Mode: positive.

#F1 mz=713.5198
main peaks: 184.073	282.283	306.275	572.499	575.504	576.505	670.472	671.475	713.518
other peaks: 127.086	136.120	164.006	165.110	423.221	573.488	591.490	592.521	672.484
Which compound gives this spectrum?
Mass differences fit C3H6 to 671.475, C2H8NO4P to 572.499. RT 503 s.

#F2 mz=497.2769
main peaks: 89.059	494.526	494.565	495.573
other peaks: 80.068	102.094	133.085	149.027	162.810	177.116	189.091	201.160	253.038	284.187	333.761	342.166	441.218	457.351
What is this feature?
Ion formula probably C30H38N2NaO3+. This ion alone may not settle the call. Some main peaks are unassigned, so the spectrum may be mixed. RT 501 s.

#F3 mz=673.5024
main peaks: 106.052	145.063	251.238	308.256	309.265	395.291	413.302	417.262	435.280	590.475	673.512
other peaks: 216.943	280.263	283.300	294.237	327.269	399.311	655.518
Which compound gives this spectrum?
Unassigned. RT 687 s.

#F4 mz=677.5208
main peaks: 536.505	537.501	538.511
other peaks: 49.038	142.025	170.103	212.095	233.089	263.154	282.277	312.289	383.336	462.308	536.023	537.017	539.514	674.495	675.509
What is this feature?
Ion formula probably C36H74N2O7P+. RT 604 s.
Annotated peaks: 536.505 C34H66NO3+ (loss of C2H8NO4P); 312.289 C19H38NO2+; 282.277 C18H36NO+; 142.025 C2H9NO4P+

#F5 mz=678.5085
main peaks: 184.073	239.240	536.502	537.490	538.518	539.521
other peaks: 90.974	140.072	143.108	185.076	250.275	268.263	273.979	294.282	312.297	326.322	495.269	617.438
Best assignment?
Ion formula probably C36H73NO8P+. Likely class: Glycerophospholipids. RT 797 s.
Annotated peaks: 538.518 C34H68NO3+ (loss of C2H5O5P); 537.490 C34H65O4+ (loss of C2H8NO4P); 536.502 C34H66NO3+ (loss of C2H7O5P); 268.263 C17H34NO+

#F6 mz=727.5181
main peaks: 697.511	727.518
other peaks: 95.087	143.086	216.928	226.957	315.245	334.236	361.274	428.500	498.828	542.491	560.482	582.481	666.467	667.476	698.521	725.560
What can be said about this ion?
Fragments with one fitting formula: 143.086 C11H11+. RT 754 s.

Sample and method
Organism listed for the study: Homo sapiens
Instrument: maXis
Preparation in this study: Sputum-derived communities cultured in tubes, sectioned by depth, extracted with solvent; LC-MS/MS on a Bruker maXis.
Run details: treatment: tobramycin; material: sputum culture section
Project: 3D WinCF Tubes
